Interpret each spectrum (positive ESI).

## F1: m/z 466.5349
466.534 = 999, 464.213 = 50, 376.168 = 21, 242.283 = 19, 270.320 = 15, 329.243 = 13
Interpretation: The ion is C32H68N+. Retention 1.0 min.

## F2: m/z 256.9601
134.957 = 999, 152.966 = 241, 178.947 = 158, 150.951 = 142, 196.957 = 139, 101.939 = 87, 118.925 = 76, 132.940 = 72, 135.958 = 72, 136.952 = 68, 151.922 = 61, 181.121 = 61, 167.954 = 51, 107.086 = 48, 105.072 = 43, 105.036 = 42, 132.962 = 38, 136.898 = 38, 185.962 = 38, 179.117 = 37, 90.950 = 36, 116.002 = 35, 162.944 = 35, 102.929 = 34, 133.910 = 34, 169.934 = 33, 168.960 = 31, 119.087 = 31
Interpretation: Likely inorganic or metal-containing ion. Retention 1.3 min.

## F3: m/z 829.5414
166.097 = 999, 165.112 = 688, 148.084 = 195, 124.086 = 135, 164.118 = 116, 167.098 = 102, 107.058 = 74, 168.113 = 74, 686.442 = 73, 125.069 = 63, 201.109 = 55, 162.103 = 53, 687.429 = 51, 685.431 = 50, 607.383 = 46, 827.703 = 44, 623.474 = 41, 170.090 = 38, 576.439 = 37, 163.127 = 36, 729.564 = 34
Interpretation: Fragments with one fitting formula: 166.097 C8H12N3O+, 124.086 C6H10N3+. Retention 11.3 min.

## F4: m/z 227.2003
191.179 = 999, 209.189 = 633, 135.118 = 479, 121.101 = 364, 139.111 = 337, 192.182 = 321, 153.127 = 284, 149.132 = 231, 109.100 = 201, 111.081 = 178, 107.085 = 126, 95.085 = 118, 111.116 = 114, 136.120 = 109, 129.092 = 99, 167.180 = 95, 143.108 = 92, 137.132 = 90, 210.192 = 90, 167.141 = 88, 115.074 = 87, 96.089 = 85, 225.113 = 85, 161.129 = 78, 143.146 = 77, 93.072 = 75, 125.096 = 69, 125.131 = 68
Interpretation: Tentatively delta-Tetradecalactone, CCCCCCCCCC1CCCC(=O)O1 or a related isomer (C14H26O2, [M+H]+). Retention 6.9 min.
Peaks: 95.085 C7H11+; 107.085 C8H11+; 111.081 C7H11O+; 121.101 C9H13+; 125.096 C8H13O+; 129.092 C7H13O2+; 137.132 C10H17+; 139.111 C9H15O+; 149.132 C11H17+; 153.127 C10H17O+; 167.180 C12H23+; 191.179 C14H23+; 209.189 C14H25O+
Possible structures for C14H26O2 [M+H]+ (probability): delta-Tetradecalactone, CCCCCCCCCC1CCCC(=O)O1 (36%); gamma-Tetradecalactone, CCCCCCCCCCC1CCC(=O)O1 (7%); 8-heptyloxocan-2-one, CCCCCCCC1CCCCCC(=O)O1 (4%); something else (53%)

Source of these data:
Sample origin: Cyanobacteria
Mass spectrometer: maXis
Study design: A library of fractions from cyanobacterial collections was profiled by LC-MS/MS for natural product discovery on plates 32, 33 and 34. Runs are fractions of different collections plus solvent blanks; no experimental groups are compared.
Project: Cyanobacteria Plate 32 33 34
Tags: cyanobacterial extracts
MassIVE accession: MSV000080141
